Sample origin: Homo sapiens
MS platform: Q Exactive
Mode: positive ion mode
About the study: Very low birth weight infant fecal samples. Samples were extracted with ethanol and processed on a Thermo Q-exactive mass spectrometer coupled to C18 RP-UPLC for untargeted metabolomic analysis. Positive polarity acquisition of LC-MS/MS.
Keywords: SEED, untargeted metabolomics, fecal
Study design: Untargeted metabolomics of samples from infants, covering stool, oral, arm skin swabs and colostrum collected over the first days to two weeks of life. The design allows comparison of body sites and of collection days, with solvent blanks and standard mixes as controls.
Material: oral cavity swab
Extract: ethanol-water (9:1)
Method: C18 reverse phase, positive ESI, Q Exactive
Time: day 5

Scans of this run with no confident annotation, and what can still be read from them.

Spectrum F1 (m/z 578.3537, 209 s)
strong (30-100%):
373.2222 [C19H33O7+] 355.2113 [C19H31O6+] 245.1380 [C12H21O5+] 227.1279 [C12H19O4+] 213.1121 [C11H17O4+] 189.1121 [C9H17O4+] 175.0966 [C8H15O4+] 125.0961 [C8H13O+] 111.0804 [C7H11O+] 97.1012 [C7H13+] 83.0857 [C6H11+] 59.0496 [C3H7O+]
medium (5-30%):
543.3160 [C28H47O10+] 525.3057 [C28H45O9+] 415.2328 [C21H35O8+] 401.2162 [C20H33O8+] 387.2380 [C20H35O7+] 369.2271 [C20H33O6+] 231.1227 [C11H19O5+] 201.1273 [C14H17O+] 171.1017 [C9H15O3+] 157.0860 [C8H13O3+] 143.1068 [C8H15O2+] 129.0911 [C7H13O2+] 107.0855 [C8H11+] 79.0544 [C6H7+] 67.0546 [C5H7+] 55.0548 [C4H7+]
Call: Ion formula probably C28H52NO11+.

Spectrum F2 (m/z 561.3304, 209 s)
strong (30-100%):
373.2223 [C19H33O7+] 227.1279 [C12H19O4+] 213.1122 [C11H17O4+] 189.1122 [C9H17O4+] 175.0967 [C8H15O4+] 125.0961 [C8H13O+] 111.0805 [C7H11O+] 97.1012 [C7H13+] 83.0857 [C6H11+]
medium (5-30%):
401.2169 [C20H33O8+] 387.2394 [C20H35O7+] 369.2266 [C20H33O6+] 355.2120 [C19H31O6+] 245.1380 [C12H21O5+] 171.1015 [C9H15O3+] 157.0860 [C8H13O3+] 153.0911 [C9H13O2+] 143.1066 [C8H15O2+] 139.0754 [C8H11O2+] 129.0908 [C7H13O2+] 107.0855 [C8H11+] 95.0856 [C7H11+] 83.0493 [C5H7O+] 79.0544 [C6H7+] 69.0702 [C5H9+] 67.0546 [C5H7+] 59.0496 [C3H7O+] 55.0547 [C4H7+]
Call: Ion formula probably C28H49O11+.

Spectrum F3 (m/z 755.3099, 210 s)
strong (30-100%):
253.1590 [C18H21O+] 195.1168 [C15H15+] 169.1012 [C13H13+] 167.0854 [C13H11+] 131.0854 [C10H11+] 129.0699 [C10H9+] 117.0697 [C9H9+] 105.0698 [C8H9+] 95.0492 [C6H7O+] 93.0700 [C7H9+] 91.0542 [C7H7+] 83.0494 [C5H7O+]
medium (5-30%):
755.3080 [C34H52NaO17+ (precursor)] 695.2877 [C32H48NaO15+] 515.2240 [C26H36NaO9+] 395.1822 313.1788 173.0963 [C12H13O+] 155.0856 [C12H11+] 145.1013 [C11H13+] 143.0856 [C11H11+] 141.0699 [C11H9+] 135.0807 [C9H11O+] 119.0857 [C9H11+] 109.0646 [C7H9O+] 81.0700 [C6H9+] 79.0545 [C6H7+] 67.0546 [C5H7+]
Call: Ion formula probably C34H52NaO17+. Another ion of the same compound would help confirm this.

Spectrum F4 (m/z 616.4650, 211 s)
strong (30-100%):
117.0911 [C6H13O2+] 59.0496 [C3H7O+]
medium (5-30%):
175.1330 [C9H19O3+] 57.0340 [C3H5O+]
weak (0-5%):
447.3476 233.1749 [C12H25O4+] 227.1279 123.0805 118.0944 115.0755 [C6H11O2+] 60.0530
Call: [M+NH4]+ of C30H62O11, probably PPG (10), CC(O)COC(C)COC(C)COC(C)COC(C)COC(C)COC(C)COC(C)COC(C)COC(C)CO. Class: Organooxygen compounds.
Chance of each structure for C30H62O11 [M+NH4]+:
- PPG (10), CC(O)COC(C)COC(C)COC(C)COC(C)COC(C)COC(C)COC(C)COC(C)COC(C)CO (0.81)
- CC(O)COC(C)COC(C)COC(C)COC(C)COCC(C)OCC(C)OCC(C)OCC(C)OCC(C)O (0.06)
- not listed (0.13)

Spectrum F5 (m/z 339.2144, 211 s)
strong (30-100%):
339.2147 [C19H31O5+ (precursor)]
medium (5-30%):
211.0943 99.0805 [C6H11O+] 95.0856 [C7H11+] 81.0701 [C6H9+]
weak (0-5%):
296.2584 278.2484 183.1022 [C10H15O3+] 170.0574 [C8H10O4+•] 163.0755 [C10H11O2+] 151.1121 [C10H15O+] 149.0599 [C9H9O2+] 135.0804 [C9H11O+] 133.1015 [C10H13+] 127.0752 [C7H11O2+] 123.0805 [C8H11O+] 121.1012 [C9H13+] 119.0855 [C9H11+] 109.1012 [C8H13+] 107.0857 [C8H11+] 95.0492 [C6H7O+] 93.0699 [C7H9+] 85.0649 [C5H9O+] 83.0857 [C6H11+] 83.0492 [C5H7O+] 71.0860 [C5H11+] 69.0703 [C5H9+] 67.0545 [C5H7+]
Call: Likely formula C19H30O5 ([M+H]+, ion C19H31O5+). A better scan would help confirm this.
Chance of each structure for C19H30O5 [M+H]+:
- idebenone, COC1=C(OC)C(=O)C(CCCCCCCCCCO)=C(C)C1=O (0.22)
- not listed (0.78)

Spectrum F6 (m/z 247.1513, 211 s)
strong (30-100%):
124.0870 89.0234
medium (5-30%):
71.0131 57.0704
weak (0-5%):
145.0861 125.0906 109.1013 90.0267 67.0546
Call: Low-mass fragments fit 57.0704 C4H9+.

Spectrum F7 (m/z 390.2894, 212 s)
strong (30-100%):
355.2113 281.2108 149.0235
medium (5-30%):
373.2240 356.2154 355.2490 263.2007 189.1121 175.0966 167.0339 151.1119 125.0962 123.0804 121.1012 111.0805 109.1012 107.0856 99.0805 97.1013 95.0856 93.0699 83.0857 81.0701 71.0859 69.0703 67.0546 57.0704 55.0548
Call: Low-mass fragments fit 121.1012 C9H13+, 109.1012 C8H13+, 107.0856 C8H11+, 97.1013 C7H13+, 95.0856 C7H11+, 93.0699 C7H9+, 83.0857 C6H11+, 81.0701 C6H9+, 71.0859 C5H11+, 69.0703 C5H9+, 67.0546 C5H7+, 57.0704 C4H9+, 55.0548 C4H7+.

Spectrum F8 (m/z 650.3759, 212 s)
strong (30-100%):
227.1280 [C12H19O4+] 189.1124 [C9H17O4+] 125.0962 [C8H13O+] 97.1012 [C7H13+]
medium (5-30%):
445.2427 [C22H37O9+] 427.2337 [C22H35O8+] 399.2388 [C21H35O7+] 335.1834 [C19H27O5+] 245.1382 [C12H21O5+] 228.1301 173.1173 [C9H17O3+] 171.1017 [C9H15O3+] 133.1012 [C10H13+] 123.0415 121.1014 [C9H13+] 111.0809 [C7H11O+] 109.1015 [C8H13+] 107.0855 [C8H11+] 97.0649 [C6H9O+] 95.0855 [C7H11+] 95.0492 [C6H7O+] 93.0698 [C7H9+] 89.0598 [C4H9O2+] 83.0857 [C6H11+] 81.0701 [C6H9+] 79.0545 [C6H7+] 67.0547 [C5H7+] 55.0549 [C4H7+]
Call: Ion formula probably C31H56NO13+.

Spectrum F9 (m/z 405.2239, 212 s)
strong (30-100%):
405.2247 [C21H34NaO6+ (precursor)] 229.1436 [C12H21O4+] 109.1013 [C8H13+]
medium (5-30%):
351.2535 277.2157 269.1745 [C15H25O4+] 230.1469 227.1283 [C12H19O4+] 173.1175 [C9H17O3+] 155.1068 [C9H15O2+] 149.1328 [C11H17+] 137.0962 [C9H13O+] 135.1168 [C10H15+] 133.1012 [C10H13+] 125.0962 [C8H13O+] 121.1012 [C9H13+] 119.0855 [C9H11+] 107.0856 [C8H11+] 99.0806 [C6H11O+] 97.1012 [C7H13+] 95.0856 [C7H11+] 93.0700 [C7H9+] 83.0857 [C6H11+] 81.0701 [C6H9+] 71.0859 [C5H11+] 69.0702 [C5H9+] 67.0546 [C5H7+] 57.0340 [C3H5O+]
Call: Likely formula C21H34O6 ([M+Na]+, ion C21H34NaO6+). Another ion of the same compound would help confirm this.

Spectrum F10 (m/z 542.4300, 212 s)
strong (30-100%):
133.0859 [C6H13O3+] 89.0598 [C4H9O2+] 69.0702 [C5H9+]
medium (5-30%):
507.3907 [C27H55O8+] 327.2012 [C14H31O8+] 177.1124 [C8H17O4+] 163.1116 [C11H15O+] 155.1069 [C9H15O2+] 143.1068 [C8H15O2+] 127.1116 [C8H15O+] 125.1325 [C9H17+] 125.0961 [C8H13O+] 123.0806 [C8H11O+] 111.1169 [C8H15+] 109.1012 [C8H13+] 109.0647 [C7H9O+] 107.0856 [C8H11+] 99.0440 [C5H7O2+] 97.1013 [C7H13+] 95.0855 [C7H11+] 83.0857 [C6H11+] 83.0493 [C5H7O+] 81.0701 [C6H9+] 71.0493 [C4H7O+] 67.0546 [C5H7+] 59.0496 [C3H7O+] 57.0704 [C4H9+] 55.0547 [C4H7+]
Call: Likely formula C27H56O9 ([M+NH4]+, ion C27H60NO9+). Class: Organooxygen compounds.
Chance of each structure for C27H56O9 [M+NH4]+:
- CCCCCCCCCCCC(O)COCCOCCOCCOCCOCCOCCOCCO (in silico) (0.09)
- CCCCCCCCCCCCOCOCCOCCOCCOCCOCCOCCOCCO (0.05)
- not listed (0.86)

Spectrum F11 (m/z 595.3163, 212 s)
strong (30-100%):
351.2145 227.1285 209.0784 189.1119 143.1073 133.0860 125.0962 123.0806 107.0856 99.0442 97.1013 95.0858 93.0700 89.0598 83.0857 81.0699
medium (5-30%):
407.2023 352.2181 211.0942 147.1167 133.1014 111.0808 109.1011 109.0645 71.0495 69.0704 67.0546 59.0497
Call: Low-mass fragments fit 147.1167 C11H15+, 143.1073 C8H15O2+, 133.1014 C10H13+, 109.1011 C8H13+, 107.0856 C8H11+, 97.1013 C7H13+, 95.0858 C7H11+, 93.0700 C7H9+, 89.0598 C4H9O2+, 83.0857 C6H11+, 81.0699 C6H9+, 69.0704 C5H9+, 67.0546 C5H7+, 59.0497 C3H7O+. Commonly read as 89.0598 (polyethylene glycol unit), though other structures fit.

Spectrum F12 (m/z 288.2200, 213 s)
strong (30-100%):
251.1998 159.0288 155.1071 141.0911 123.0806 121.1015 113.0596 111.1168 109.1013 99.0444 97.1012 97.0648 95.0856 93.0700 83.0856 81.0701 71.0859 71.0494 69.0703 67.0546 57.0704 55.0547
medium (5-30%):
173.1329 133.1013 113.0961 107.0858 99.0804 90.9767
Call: Low-mass fragments fit 111.1168 C8H15+, 109.1013 C8H13+, 97.1012 C7H13+, 95.0856 C7H11+, 83.0856 C6H11+, 81.0701 C6H9+, 71.0859 C5H11+, 69.0703 C5H9+, 67.0546 C5H7+, 57.0704 C4H9+, 55.0547 C4H7+.

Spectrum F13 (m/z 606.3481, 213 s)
strong (30-100%):
401.2171 [C20H33O8+] 383.2067 [C20H31O7+] 227.1281 [C12H19O4+] 213.1122 [C11H17O4+] 189.1122 [C9H17O4+] 125.0962 [C8H13O+] 97.1013 [C7H13+] 83.0857 [C6H11+]
medium (5-30%):
571.3110 [C29H47O11+] 553.3005 [C29H45O10+] 415.2329 [C21H35O8+] 402.2206 397.2225 [C21H33O7+] 384.2108 365.1958 245.1380 [C12H21O5+] 228.1314 214.1154 175.0967 [C8H15O4+] 171.1017 [C9H15O3+] 157.0861 [C8H13O3+] 153.0912 [C9H13O2+] 139.0754 [C8H11O2+] 135.0804 [C9H11O+] 111.0805 [C7H11O+] 107.0856 [C8H11+] 67.0546 [C5H7+] 55.0548 [C4H7+]
Call: Ion formula probably C29H52NO12+.

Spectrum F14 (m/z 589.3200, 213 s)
strong (30-100%):
245.1381 [C12H21O5+] 227.1280 [C12H19O4+] 213.1122 [C11H17O4+] 189.1122 [C9H17O4+] 125.0962 [C8H13O+] 97.1012 [C7H13+] 83.0857 [C6H11+]
medium (5-30%):
415.2329 [C21H35O8+] 401.2170 [C20H33O8+] 397.2223 [C21H33O7+] 383.2068 [C20H31O7+] 293.2103 [C18H29O3+] 228.1313 175.0967 [C8H15O4+] 171.1016 [C9H15O3+] 157.0862 [C8H13O3+] 153.0911 [C9H13O2+] 139.0754 [C8H11O2+] 135.0804 [C9H11O+] 123.0805 [C8H11O+] 111.0805 [C7H11O+] 109.1012 [C8H13+] 107.0856 [C8H11+] 95.0856 [C7H11+] 93.0699 [C7H9+] 81.0701 [C6H9+] 67.0546 [C5H7+] 55.0548 [C4H7+]
Call: Ion formula probably C29H49O12+.

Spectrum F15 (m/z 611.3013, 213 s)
strong (30-100%):
611.3007 [C29H48NaO12+ (precursor)] 211.0942 [C9H16NaO4+]
medium (5-30%):
437.2128 [C21H34NaO8+] 424.1988 423.1969 [C20H32NaO8+] 228.1299 227.1280 [C12H19O4+] 213.1117 [C11H17O4+] 197.0787 [C8H14NaO4+] 189.1124 [C9H17O4+] 153.0905 [C9H13O2+] 147.1161 [C11H15+] 125.0963 [C8H13O+] 123.0800 [C8H11O+] 121.1009 [C9H13+] 111.0803 [C7H11O+] 109.1008 [C8H13+] 109.0644 [C7H9O+] 107.0856 [C8H11+] 99.0438 [C5H7O2+] 97.1013 [C7H13+] 95.0857 [C7H11+] 93.0696 [C7H9+] 89.0598 [C4H9O2+] 83.0857 [C6H11+] 79.0542 [C6H7+] 59.0495 [C3H7O+] 55.0546 [C4H7+]
Call: Ion formula probably C29H48NaO12+.

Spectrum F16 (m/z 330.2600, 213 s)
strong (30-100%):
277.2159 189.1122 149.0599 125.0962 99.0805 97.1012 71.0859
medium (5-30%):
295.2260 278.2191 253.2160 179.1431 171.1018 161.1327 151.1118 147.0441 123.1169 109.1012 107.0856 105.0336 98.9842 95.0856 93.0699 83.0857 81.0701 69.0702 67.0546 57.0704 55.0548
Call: Low-mass fragments fit 123.1169 C9H15+, 109.1012 C8H13+, 107.0856 C8H11+, 97.1012 C7H13+, 95.0856 C7H11+, 93.0699 C7H9+, 83.0857 C6H11+, 81.0701 C6H9+, 71.0859 C5H11+, 69.0702 C5H9+, 67.0546 C5H7+, 57.0704 C4H9+, 55.0548 C4H7+.

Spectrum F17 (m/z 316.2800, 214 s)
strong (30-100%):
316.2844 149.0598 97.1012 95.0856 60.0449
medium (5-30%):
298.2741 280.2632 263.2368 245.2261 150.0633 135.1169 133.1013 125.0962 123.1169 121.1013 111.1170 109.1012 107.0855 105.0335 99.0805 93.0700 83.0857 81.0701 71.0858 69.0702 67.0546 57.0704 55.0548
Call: Low-mass fragments fit 111.1170 C8H15+, 109.1012 C8H13+, 107.0855 C8H11+, 97.1012 C7H13+, 95.0856 C7H11+, 93.0700 C7H9+, 83.0857 C6H11+, 81.0701 C6H9+, 71.0858 C5H11+, 69.0702 C5H9+, 67.0546 C5H7+, 60.0449 C2H6NO+, 57.0704 C4H9+, 55.0548 C4H7+.

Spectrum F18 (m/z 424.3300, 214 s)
strong (30-100%):
157.1225 [C9H17O2+] 59.0496 [C3H7O+] 57.0340 [C3H5O+]
medium (5-30%):
149.0598 [C9H9O2+] 147.1165 [C11H15+] 133.1012 [C10H13+] 133.0859 [C6H13O3+] 127.1118 [C8H15O+] 125.0963 [C8H13O+] 123.0803 [C8H11O+] 121.1012 [C9H13+] 117.0910 [C6H13O2+] 115.0753 [C6H11O2+] 109.1012 [C8H13+] 109.0648 [C7H9O+] 107.0856 [C8H11+] 99.0805 [C6H11O+] 99.0443 [C5H7O2+] 97.1012 [C7H13+] 95.0855 [C7H11+] 93.0699 [C7H9+] 89.0597 [C4H9O2+] 83.0857 [C6H11+] 81.0700 [C6H9+] 69.0703 [C5H9+]
weak (0-5%):
153.0909 [C9H13O2+] 135.1166 [C10H15+] 101.0960 [C6H13O+]
Call: Likely formula C21H42O7 ([M+NH4]+, ion C21H46NO7+).
Chance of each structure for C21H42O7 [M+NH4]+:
- C=CCOCC(C)OCC(C)OCC(C)OCC(C)OCC(C)OCC(C)O (0.43)
- 1,5,9,13,17,21,25-heptaoxacyclooctacosane, C1COCCCOCCCOCCCOCCCOCCCOCCCOC1 (0.08)
- not listed (0.49)

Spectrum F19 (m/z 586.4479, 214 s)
strong (30-100%):
133.0860 [C6H13O3+] 89.0598 [C4H9O2+] 69.0703 [C5H9+]
medium (5-30%):
551.4165 [C29H59O9+] 371.2289 [C16H35O9+] 227.1286 [C12H19O4+] 189.1122 [C9H17O4+] 177.1125 [C8H17O4+] 149.0962 [C10H13O+] 125.1326 [C9H17+] 125.0963 [C8H13O+] 123.1168 [C9H15+] 123.0805 [C8H11O+] 111.1170 [C8H15+] 109.1013 [C8H13+] 107.0857 [C8H11+] 99.0441 [C5H7O2+] 97.1013 [C7H13+] 95.0856 [C7H11+] 93.0702 [C7H9+] 87.0442 [C4H7O2+] 85.1013 [C6H13+] 83.0858 [C6H11+] 81.0702 [C6H9+] 67.0547 [C5H7+] 59.0496 [C3H7O+] 57.0704 [C4H9+] 55.0548 [C4H7+]
Call: Tentatively CCCCCCCCCCCOCCOCCOCCOCCOCCOCCOCCOCCOCCO or a related isomer (C29H60O10, [M+NH4]+).
Chance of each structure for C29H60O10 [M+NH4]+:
- CCCCCCCCCCCC(O)COCCOCCOCCOCCOCCOCCOCCOCCO (in silico) (0.11)
- CCCCCCCCCCCOCCOCCOCCOCCOCCOCCOCCOCCOCCO (0.05)
- not listed (0.84)
